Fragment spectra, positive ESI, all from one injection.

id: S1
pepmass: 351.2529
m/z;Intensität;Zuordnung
259.211;100;
259.203;100;
105.070;98;C8H9+
161.131;90;
119.085;89;C9H11+
241.195;84;C18H25+
95.085;79;C7H11+
147.117;75;C11H15+
91.053;73;C7H7+
93.070;69;C7H9+
351.251;60;precursor
79.054;56;C6H7+
175.151;53;
121.100;53;
107.084;52;
133.101;52;C10H13+
131.086;46;C10H11+
185.130;44;
81.071;35;C6H9+
159.115;34;
157.101;33;C12H13+
135.117;33;C10H15+
171.119;33;
109.102;28;C8H13+
149.132;26;C11H17+
199.146;26;
173.129;25;
260.211;22;
163.147;22;C12H19+
83.084;21;
149.093;20;
159.085;18;
231.207;18;
203.140;18;
277.223;18;
85.102;17;C6H13+
Assignment: Ion formula C21H35O4+; adduct and structure open. Confidence 1.00. Elutes at 547 s.

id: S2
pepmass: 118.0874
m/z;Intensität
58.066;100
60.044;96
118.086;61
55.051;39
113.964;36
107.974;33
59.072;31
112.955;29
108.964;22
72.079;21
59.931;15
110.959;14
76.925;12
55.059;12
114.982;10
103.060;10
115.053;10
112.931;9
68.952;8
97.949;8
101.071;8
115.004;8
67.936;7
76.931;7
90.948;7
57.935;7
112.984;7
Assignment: Ion formula C5H12NO2+; adduct and structure open. Elutes at 551 s.

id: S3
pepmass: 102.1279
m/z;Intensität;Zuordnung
102.127;100;precursor
58.066;48;C3H8N+ loss of C3H8
46.065;16;C2H8N+ loss of C4H8
74.097;12;C4H12N+ loss of C2H4
95.022;11;
56.965;10;
59.061;8;
100.024;7;
72.081;5;C4H10N+ loss of C2H6
88.025;4;
89.039;4;
97.004;3;
59.012;3;
77.006;3;
92.969;3;
92.986;3;
Assignment: Tentatively Triethylamine, CCN(CC)CC (C6H15N, [M+H]+). Class: Organonitrogen compounds. A better scan would help confirm this. Confidence 0.63. Elutes at 552 s.
Possible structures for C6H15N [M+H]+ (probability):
  Triethylamine, CCN(CC)CC (0.63)
  other (0.37)

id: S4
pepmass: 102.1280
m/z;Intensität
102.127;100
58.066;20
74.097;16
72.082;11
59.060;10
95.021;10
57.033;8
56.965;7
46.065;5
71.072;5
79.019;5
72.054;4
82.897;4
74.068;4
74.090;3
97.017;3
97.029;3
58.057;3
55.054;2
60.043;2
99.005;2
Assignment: Ion formula C6H16N+; adduct and structure open. A better scan would help confirm this. Elutes at 553 s.

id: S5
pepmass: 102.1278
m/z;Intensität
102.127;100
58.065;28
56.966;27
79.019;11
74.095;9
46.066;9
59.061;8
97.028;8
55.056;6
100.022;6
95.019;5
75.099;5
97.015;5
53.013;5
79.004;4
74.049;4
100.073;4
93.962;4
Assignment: Ion formula C6H16N+; adduct and structure open. A better scan would help confirm this. Elutes at 554 s.

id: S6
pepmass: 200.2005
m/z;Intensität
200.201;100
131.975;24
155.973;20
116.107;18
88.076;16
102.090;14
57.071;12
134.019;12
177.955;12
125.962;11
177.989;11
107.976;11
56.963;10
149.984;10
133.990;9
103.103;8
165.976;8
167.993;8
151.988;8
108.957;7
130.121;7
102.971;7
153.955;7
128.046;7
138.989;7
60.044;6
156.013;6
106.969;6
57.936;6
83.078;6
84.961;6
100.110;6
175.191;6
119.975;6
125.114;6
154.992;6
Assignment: Likely formula C12H25NO ([M+H]+, ion C12H26NO+). Elutes at 555 s.

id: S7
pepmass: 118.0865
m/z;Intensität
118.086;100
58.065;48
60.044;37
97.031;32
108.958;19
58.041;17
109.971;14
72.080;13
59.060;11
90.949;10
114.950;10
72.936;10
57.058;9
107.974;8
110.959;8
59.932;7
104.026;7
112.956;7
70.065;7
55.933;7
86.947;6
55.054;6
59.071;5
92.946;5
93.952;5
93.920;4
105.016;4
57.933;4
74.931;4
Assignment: Best ion formula, uncertain: C5H12NO2+. Elutes at 555 s.

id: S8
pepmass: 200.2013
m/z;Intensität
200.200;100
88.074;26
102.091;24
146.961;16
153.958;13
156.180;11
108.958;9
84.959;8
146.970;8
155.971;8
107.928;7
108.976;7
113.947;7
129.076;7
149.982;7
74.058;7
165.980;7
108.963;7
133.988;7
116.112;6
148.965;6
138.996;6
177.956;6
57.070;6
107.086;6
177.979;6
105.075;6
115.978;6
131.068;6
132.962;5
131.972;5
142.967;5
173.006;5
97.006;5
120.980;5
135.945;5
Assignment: Ion formula C12H26NO+; adduct and structure open. A better scan would help confirm this. Elutes at 556 s.

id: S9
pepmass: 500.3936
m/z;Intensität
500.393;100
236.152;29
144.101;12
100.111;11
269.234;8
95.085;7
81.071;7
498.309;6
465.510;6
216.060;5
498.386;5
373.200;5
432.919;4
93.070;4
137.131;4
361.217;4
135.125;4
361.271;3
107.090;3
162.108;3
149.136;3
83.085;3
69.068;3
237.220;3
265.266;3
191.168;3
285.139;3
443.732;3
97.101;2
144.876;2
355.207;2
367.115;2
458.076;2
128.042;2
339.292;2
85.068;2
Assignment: Best ion formula, uncertain: C28H54NO6+. Elutes at 558 s.

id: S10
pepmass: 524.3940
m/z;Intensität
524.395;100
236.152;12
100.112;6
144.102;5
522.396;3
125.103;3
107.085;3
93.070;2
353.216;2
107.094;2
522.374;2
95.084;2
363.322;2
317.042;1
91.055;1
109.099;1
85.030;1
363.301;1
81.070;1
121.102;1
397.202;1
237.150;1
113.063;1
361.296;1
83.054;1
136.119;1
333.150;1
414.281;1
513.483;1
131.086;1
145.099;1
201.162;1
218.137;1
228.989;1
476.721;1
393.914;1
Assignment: Best ion formula, uncertain: C30H54NO6+. Elutes at 558 s.

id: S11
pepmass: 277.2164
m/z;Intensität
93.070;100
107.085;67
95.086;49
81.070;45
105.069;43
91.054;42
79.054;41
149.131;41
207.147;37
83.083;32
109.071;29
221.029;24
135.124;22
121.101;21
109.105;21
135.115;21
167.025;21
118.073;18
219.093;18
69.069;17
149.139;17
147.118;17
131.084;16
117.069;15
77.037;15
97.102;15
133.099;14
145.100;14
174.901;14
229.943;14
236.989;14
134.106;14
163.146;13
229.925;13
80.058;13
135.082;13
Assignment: Ion formula C18H29O2+; adduct and structure open. Elutes at 559 s.

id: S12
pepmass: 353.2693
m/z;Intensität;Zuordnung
261.220;100;C18H29O+ loss of C3H8O3
95.085;68;C7H11+
81.069;60;C6H9+
93.070;56;C7H9+
109.102;54;
243.213;49;
107.084;47;
91.054;41;C7H7+
163.147;35;
121.100;33;C9H13+
173.133;32;C13H17+
159.116;31;C12H15+
79.054;30;C6H7+
145.101;29;C11H13+
131.085;27;C10H11+
105.069;26;C8H9+
135.119;26;
99.081;26;C6H11O+
123.118;24;
187.149;24;C14H19+
81.018;23;CH5O4+
177.168;20;
244.213;19;
262.223;19;
149.131;19;
175.148;19;C13H19+
117.069;18;C9H9+
233.229;16;
133.101;16;C10H13+
77.039;15;C6H5+
119.087;14;
185.142;14;
161.133;13;C12H17+
69.070;13;C5H9+
85.101;13;C6H13+
94.081;13;
Assignment: A weak lead: MG 18:3, C21H36O4, [M+H]+. Confidence 0.55. Elutes at 561 s.

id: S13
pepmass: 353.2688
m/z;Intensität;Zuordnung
121.101;100;C9H13+
93.070;80;C7H9+
95.085;76;C7H11+
261.224;73;
109.102;72;C8H13+
107.085;66;C8H11+
81.070;65;C6H9+
243.212;52;C18H27+
91.054;45;C7H7+
177.163;43;
133.102;40;C10H13+
145.106;39;
149.131;38;
163.147;36;C12H19+
79.054;35;C6H7+
105.069;34;C8H9+
163.153;32;
135.117;31;C10H15+
131.087;30;
147.117;29;C11H15+
99.081;24;C6H11O+
262.229;23;
67.055;23;C5H7+
119.083;22;
233.231;22;
159.114;20;
244.216;20;
145.098;20;
117.070;19;C9H9+
123.115;19;
97.102;18;C7H13+
173.137;18;
189.124;18;
97.064;16;C6H9O+
229.870;16;
173.131;16;
Assignment: A weak lead: MG 18:3, C21H36O4, [M+H]+. Confidence 0.56. Elutes at 563 s.

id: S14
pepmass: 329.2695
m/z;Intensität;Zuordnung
237.223;100;
83.085;73;C6H11+
121.102;68;C9H13+
95.085;65;C7H11+
311.256;59;
219.216;53;
109.102;53;C8H13+
81.070;52;C6H9+
97.101;46;C7H13+
135.116;43;C10H15+
107.084;41;
69.069;32;C5H9+
123.116;28;C9H15+
93.070;25;C7H9+
163.149;23;C12H19+
55.055;21;
137.136;20;
111.079;18;
149.134;18;
153.128;16;C10H17O+
137.129;16;
312.259;14;
79.055;14;C6H7+
67.053;14;C5H7+
193.002;14;
136.121;13;
91.054;11;C7H7+
238.243;11;
125.094;10;
303.931;10;
96.092;10;
115.108;9;
269.971;9;
82.073;9;
95.106;9;
111.119;9;
Assignment: Ion formula C19H37O4+; adduct and structure open. Confidence 1.00. Elutes at 564 s.

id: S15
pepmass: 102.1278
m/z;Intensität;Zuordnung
102.127;100;precursor
58.065;70;C3H8N+ loss of C3H8
74.096;23;C4H12N+ loss of C2H4
46.066;11;C2H8N+ loss of C4H8
56.964;10;
60.045;8;
57.032;7;
88.023;7;
86.941;5;
59.059;5;
96.022;4;
95.018;4;
80.038;3;
59.929;3;
81.031;2;
88.118;2;
92.986;2;
Assignment: Tentatively Triethylamine, CCN(CC)CC (C6H15N, [M+H]+). Class: Organonitrogen compounds. A better scan would help confirm this. Confidence 0.61. Elutes at 565 s.
Possible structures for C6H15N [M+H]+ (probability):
  Triethylamine, CCN(CC)CC (0.61)
  other (0.39)

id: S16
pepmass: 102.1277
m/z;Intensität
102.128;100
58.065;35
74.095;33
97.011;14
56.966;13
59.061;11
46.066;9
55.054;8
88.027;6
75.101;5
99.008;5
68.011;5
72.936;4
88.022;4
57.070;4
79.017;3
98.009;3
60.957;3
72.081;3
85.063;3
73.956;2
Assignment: Tentatively Triethylamine, CCN(CC)CC (C6H15N, [M+H]+). Elutes at 565 s.

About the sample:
Sample origin: Dictyotales
Acquired on: UHPLC-ESI-MS qTof
Study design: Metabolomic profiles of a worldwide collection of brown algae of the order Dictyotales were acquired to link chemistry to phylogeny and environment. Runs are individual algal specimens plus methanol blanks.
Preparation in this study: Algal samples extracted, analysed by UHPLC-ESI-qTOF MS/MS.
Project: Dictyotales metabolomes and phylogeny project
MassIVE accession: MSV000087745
